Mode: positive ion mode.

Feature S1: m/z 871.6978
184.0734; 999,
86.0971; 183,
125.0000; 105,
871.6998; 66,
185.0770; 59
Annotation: [M+H]+ of PC 42:2, C50H96NO8P. What was isolated is the M+1 isotope of that ion. tR 16.4 min.

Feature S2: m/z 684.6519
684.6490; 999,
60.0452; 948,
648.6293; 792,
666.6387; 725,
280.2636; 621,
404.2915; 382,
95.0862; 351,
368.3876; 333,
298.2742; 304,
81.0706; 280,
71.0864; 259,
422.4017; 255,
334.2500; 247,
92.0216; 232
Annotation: A weak lead: Cer 42:0;O4, C42H85NO5, [M+H]+. tR 16.5 min.

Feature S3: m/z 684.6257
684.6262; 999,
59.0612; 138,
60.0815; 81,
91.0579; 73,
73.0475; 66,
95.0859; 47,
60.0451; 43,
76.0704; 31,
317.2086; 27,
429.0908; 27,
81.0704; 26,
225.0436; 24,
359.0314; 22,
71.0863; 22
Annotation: The ion is C43H83NNaO3+. This ion alone may not settle the call. tR 16.9 min.

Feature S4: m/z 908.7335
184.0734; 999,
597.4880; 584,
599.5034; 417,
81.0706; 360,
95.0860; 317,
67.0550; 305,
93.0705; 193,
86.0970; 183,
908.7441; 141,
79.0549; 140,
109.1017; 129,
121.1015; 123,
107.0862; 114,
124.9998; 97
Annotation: By mass alone: 121.1015 C9H13+, 109.1017 C8H13+, 107.0862 C8H11+, 95.0860 C7H11+, 93.0705 C7H9+, 86.0970 C5H12N+, 81.0706 C6H9+, 79.0549 C6H7+. Formula: undetermined. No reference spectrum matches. tR 17.0 min.

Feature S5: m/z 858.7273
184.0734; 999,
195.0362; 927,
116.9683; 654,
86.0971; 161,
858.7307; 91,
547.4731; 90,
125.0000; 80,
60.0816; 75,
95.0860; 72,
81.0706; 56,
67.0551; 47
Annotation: By mass alone: 95.0860 C7H11+, 86.0971 C5H12N+, 81.0706 C6H9+. Formula: undetermined. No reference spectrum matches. tR 17.2 min.

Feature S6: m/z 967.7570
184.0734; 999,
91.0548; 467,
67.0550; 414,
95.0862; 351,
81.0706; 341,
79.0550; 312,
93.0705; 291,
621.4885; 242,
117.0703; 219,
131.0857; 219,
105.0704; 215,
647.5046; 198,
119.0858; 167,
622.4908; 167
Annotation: By mass alone: 131.0857 C10H11+, 119.0858 C9H11+, 117.0703 C9H9+, 105.0704 C8H9+, 95.0862 C7H11+, 93.0705 C7H9+, 91.0548 C7H7+, 81.0706 C6H9+, 79.0550 C6H7+. Formula: undetermined. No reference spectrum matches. tR 17.3 min.

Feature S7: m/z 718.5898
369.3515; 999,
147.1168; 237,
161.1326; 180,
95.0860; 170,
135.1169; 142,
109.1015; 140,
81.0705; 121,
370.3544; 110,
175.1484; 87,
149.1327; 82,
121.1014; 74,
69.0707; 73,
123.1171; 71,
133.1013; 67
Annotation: By mass alone: 149.1327 C11H17+, 135.1169 C10H15+, 133.1013 C10H13+, 123.1171 C9H15+, 121.1014 C9H13+, 109.1015 C8H13+, 95.0860 C7H11+, 81.0705 C6H9+. Formula: undetermined. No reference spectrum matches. tR 17.4 min.

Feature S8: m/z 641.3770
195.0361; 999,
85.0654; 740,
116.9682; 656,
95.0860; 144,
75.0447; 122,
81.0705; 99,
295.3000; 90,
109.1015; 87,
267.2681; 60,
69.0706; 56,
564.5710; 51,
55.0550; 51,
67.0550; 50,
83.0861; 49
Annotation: By mass alone: 109.1015 C8H13+, 95.0860 C7H11+, 85.0654 C5H9O+, 81.0705 C6H9+, 75.0447 C3H7O2+, 69.0706 C5H9+, 67.0550 C5H7+. Formula: undetermined. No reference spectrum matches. tR 17.6 min.

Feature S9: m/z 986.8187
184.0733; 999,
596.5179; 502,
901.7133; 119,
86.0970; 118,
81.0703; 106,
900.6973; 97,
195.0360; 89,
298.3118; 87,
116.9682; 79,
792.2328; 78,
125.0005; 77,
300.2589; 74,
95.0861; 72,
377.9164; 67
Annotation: By mass alone: 95.0861 C7H11+, 86.0970 C5H12N+, 81.0703 C6H9+. Formula: undetermined. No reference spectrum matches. tR 17.7 min.

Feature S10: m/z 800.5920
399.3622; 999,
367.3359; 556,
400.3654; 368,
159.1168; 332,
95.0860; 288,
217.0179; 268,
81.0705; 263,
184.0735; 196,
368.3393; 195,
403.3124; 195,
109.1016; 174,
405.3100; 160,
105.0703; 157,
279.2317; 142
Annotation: By mass alone: 109.1016 C8H13+, 105.0703 C8H9+, 95.0860 C7H11+, 81.0705 C6H9+. Formula: undetermined. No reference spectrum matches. tR 18.0 min.

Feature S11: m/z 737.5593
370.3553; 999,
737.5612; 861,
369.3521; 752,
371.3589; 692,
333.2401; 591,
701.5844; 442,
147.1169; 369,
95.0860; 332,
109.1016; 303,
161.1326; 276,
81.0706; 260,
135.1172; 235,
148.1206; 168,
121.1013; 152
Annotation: Neutral losses: HCl to 701.5844. By mass alone: 161.1326 C12H17+, 147.1169 C11H15+, 135.1172 C10H15+, 121.1013 C9H13+, 109.1016 C8H13+, 95.0860 C7H11+, 81.0706 C6H9+. Formula: undetermined. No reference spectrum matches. tR 18.3 min.

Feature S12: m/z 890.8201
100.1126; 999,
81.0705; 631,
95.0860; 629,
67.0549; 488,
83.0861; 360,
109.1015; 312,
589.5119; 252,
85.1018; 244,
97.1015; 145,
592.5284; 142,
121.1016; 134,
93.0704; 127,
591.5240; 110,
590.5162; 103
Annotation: Tentative composition C56H108NO6+. A better scan would help confirm this. tR 18.5 min.
Assigned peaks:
  591.5240 C37H69NO4+•
  121.1016 C9H13+
  109.1015 C8H13+
  97.1015 C7H13+
  95.0860 C7H11+
  93.0704 C7H9+
  85.1018 C6H13+
  83.0861 C6H11+
  81.0705 C6H9+
  67.0549 C5H7+

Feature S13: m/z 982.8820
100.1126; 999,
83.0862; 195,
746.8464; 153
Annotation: By mass alone: 100.1126 C6H14N+, 83.0862 C6H11+. Formula: undetermined. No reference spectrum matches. tR 18.7 min.

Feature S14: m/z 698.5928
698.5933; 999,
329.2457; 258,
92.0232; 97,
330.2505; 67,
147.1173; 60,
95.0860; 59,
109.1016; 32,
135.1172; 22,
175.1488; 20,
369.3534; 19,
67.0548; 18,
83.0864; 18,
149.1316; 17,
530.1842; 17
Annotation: Probably CE 20:3, C47H78O2, as [M+Na]+. What was isolated is the M+1 isotope of that ion. tR 19.1 min.

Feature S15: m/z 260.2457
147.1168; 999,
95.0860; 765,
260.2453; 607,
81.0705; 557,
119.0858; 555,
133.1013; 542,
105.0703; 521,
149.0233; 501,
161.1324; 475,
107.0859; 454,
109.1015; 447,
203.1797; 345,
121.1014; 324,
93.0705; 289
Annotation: Formula: undetermined. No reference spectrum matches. tR 19.1 min.

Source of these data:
Sample origin: Homo sapiens
Acquired on: Q-Exactive MS
Study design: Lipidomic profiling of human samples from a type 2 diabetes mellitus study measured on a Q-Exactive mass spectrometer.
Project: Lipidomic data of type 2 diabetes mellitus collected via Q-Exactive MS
